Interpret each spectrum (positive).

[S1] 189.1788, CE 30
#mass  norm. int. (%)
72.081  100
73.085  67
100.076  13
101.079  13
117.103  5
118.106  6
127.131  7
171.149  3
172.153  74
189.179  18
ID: Composition C9H22N3O+; not identified further. The selected precursor is its M+1 isotope peak.

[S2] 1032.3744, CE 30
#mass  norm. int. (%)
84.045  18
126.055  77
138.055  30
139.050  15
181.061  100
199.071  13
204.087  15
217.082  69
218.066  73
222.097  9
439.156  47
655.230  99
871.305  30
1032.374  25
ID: Fragments with one fitting formula: 139.050 C6H7N2O2+, 138.055 C7H8NO2+, 126.055 C6H8NO2+, 84.045 C4H6NO+. Possible markers: 84.045 (glutamate or glutamine fragment).

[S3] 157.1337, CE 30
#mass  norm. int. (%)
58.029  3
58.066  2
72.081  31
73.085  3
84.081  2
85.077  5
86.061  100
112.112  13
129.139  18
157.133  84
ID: Likely formula C8H16N2O ([M+H]+, ion C8H17N2O+).
Peaks: 72.081 = C4H10N+ (loss of C4H7NO); 85.077 = C4H9N2+ (loss of C4H8O); 86.061 = C4H8NO+ (loss of C4H9N); 112.112 = C7H14N+ (loss of CH3NO); 129.139 = C7H17N2+ (loss of CO); 157.133 = C8H17N2O+ (precursor)

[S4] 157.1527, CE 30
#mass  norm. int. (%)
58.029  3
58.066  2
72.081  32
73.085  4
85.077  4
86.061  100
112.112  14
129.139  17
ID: Best ion formula, uncertain: C8H18N3+. The selected precursor is its M+1 isotope peak.

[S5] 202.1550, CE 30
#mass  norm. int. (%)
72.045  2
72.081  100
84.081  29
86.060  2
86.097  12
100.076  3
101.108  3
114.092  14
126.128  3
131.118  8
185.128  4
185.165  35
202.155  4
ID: Likely formula C9H19N3O2 ([M+H]+, ion C9H20N3O2+). Class: Carboxylic acids and derivatives.
Peaks: 72.081 = C4H10N+; 84.081 = C5H10N+; 86.097 = C5H12N+; 114.092 = C6H12NO+ (loss of C3H8N2O); 131.118 = C6H15N2O+ (loss of C3H5NO); 202.155 = C9H20N3O2+ (precursor)

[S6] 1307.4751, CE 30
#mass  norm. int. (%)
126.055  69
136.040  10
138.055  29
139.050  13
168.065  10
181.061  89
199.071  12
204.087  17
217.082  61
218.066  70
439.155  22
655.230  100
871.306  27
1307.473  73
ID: Fragments with one fitting formula: 138.055 C7H8NO2+, 126.055 C6H8NO2+.

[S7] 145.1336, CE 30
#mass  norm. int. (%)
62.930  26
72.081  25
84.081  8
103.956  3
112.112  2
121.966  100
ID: Best ion formula, uncertain: C7H17N2O+. This spectrum alone may not be enough to confirm it. Much of the strong signal is not assigned to this ion.

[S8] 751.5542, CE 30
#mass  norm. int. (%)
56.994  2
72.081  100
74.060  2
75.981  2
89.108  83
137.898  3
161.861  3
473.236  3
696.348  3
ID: Fragments with one fitting formula: 89.108 C4H13N2+, 72.081 C4H10N+. Tentative formulas, best first: C46H76N2O4P+ (score 0.10, explains 68%).

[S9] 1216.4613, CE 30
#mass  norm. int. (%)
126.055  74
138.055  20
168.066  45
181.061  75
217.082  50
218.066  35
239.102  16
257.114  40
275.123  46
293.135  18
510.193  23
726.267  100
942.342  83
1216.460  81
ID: Fragments with one fitting formula: 168.066 C8H10NO3+, 138.055 C7H8NO2+, 126.055 C6H8NO2+.

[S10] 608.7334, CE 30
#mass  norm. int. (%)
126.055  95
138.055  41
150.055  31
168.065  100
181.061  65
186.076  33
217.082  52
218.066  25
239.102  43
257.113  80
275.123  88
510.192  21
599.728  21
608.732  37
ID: Fragments with one fitting formula: 150.055 C8H8NO2+, 138.055 C7H8NO2+, 126.055 C6H8NO2+.

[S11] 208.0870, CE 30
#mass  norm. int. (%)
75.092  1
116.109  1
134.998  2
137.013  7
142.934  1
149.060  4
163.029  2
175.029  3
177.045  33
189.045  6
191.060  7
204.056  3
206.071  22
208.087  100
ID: Precursor loses NH3 to 191.060, CH5N to 177.045.

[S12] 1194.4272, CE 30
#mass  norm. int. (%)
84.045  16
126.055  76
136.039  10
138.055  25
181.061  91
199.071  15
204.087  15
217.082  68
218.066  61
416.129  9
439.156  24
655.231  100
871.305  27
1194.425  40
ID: Fragments with one fitting formula: 138.055 C7H8NO2+, 136.039 C7H6NO2+, 126.055 C6H8NO2+, 84.045 C4H6NO+. Possible markers: 84.045 (glutamate or glutamine fragment).

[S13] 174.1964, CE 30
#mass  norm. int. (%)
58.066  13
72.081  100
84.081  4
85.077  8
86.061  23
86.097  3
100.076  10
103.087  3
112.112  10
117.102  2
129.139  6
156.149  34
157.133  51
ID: Likely formula C9H23N3 ([M+H]+, ion C9H24N3+).

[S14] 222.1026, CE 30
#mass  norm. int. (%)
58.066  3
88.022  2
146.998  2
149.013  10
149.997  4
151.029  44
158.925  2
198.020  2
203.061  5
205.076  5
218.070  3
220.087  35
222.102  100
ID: Precursor loses NH3 to 205.076. Tentative formulas, best first: C14H12N3+ (score 0.97, explains 41%). If right, neutral C14H11N3, [M+H]+.

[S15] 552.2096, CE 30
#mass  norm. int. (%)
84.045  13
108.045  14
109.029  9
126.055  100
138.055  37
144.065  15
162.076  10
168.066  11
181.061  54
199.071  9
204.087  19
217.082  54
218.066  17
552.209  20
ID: Fragments with one fitting formula: 168.066 C8H10NO3+, 162.076 C6H12NO4+, 144.065 C6H10NO3+, 138.055 C7H8NO2+, 126.055 C6H8NO2+, 109.029 C6H5O2+, 108.045 C6H6NO+, 84.045 C4H6NO+.

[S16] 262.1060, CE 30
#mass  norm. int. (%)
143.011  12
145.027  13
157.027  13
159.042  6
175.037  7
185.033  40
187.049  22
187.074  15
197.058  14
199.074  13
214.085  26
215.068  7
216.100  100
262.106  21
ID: Precursor loses CH2O2 to 216.100, C2H5NO2 to 187.074.

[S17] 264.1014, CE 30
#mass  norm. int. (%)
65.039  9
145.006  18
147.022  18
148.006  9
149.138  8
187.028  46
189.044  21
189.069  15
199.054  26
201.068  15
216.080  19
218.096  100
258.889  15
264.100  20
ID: Precursor loses CH2O2 to 218.096, C2H5NO2 to 189.069.

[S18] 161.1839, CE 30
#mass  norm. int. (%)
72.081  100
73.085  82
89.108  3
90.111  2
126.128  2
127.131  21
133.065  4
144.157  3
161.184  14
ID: Best ion formula, uncertain: C8H22N3+. The selected precursor is its M+1 isotope peak.

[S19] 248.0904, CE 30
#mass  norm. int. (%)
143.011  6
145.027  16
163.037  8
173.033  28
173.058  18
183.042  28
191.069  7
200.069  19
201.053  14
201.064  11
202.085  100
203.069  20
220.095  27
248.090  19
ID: Precursor loses CO to 220.095, CH3NO to 203.069, CH2O2 to 202.085, C2H5NO2 to 173.058.

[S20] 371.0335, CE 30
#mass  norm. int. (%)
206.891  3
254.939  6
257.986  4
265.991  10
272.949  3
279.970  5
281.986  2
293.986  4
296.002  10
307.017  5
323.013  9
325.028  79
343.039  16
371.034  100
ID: Precursor loses CO to 343.039, CH2O2 to 325.028, C2H5NO2 to 296.002.

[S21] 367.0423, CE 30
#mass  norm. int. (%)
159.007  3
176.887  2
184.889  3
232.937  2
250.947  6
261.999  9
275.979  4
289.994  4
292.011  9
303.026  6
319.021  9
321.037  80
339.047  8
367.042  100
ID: Precursor loses CO to 339.047, CH2O2 to 321.037, C2H5NO2 to 292.011. Tentative formulas, best first: C15H15N2O5S2+ (score 0.27, explains 80%).

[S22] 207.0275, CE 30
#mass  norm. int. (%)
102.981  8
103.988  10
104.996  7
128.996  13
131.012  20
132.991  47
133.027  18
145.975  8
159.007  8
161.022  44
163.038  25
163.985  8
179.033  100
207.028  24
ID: Precursor loses CO to 179.033, CO2 to 163.038, CH2O2 to 161.022, C2H2O3 to 133.027.

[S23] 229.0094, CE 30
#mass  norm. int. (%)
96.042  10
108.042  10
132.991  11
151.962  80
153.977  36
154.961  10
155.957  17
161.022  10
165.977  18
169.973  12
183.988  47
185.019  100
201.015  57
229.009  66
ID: Precursor loses CO to 201.015, CO2 to 185.019, CH3NO to 183.988, C2H5NO2 to 153.977.

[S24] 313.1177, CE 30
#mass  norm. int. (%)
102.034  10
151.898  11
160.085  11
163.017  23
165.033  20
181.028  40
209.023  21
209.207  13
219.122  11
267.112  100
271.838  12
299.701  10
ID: Precursor loses CH2O2 to 267.112. Tentative formulas, best first: C9H21N4O6S+ (score 0.71, explains 75%). If right, neutral C9H20N4O6S, [M+H]+. Under C9H21N4O6S+: fragments: 267.112 C8H19N4O4S+, 209.023 C5H9N2O5S+, 181.028 C4H9N2O4S+, 165.033 C4H9N2O3S+, 163.017 C4H7N2O3S+, 102.034 C7H4N+.

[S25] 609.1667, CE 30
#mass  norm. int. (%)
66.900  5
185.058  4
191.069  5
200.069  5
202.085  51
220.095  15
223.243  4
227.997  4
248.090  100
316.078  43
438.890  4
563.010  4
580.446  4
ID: Tentative formulas, best first: C21H35N2NaO15P+ (score 0.08, explains 82%).

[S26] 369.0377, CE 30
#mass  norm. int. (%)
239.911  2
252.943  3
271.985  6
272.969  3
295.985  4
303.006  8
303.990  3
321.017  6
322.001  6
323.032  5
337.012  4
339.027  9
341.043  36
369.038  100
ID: Precursor loses CO to 341.043, CH2O to 339.027, CH4O to 337.012.

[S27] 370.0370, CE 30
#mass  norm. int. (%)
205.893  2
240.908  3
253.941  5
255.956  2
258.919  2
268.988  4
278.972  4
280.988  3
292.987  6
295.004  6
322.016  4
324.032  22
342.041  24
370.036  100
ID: Likely inorganic or metal-containing ion.

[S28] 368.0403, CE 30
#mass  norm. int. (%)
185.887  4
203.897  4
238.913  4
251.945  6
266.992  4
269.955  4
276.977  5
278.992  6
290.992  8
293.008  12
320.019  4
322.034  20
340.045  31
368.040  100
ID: Likely inorganic or metal-containing ion.

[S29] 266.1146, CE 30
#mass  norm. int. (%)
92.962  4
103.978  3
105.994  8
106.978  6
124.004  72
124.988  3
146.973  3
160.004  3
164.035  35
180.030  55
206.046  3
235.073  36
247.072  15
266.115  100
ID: Reads as calcium adduct ion (CaC8H22N2O5+).
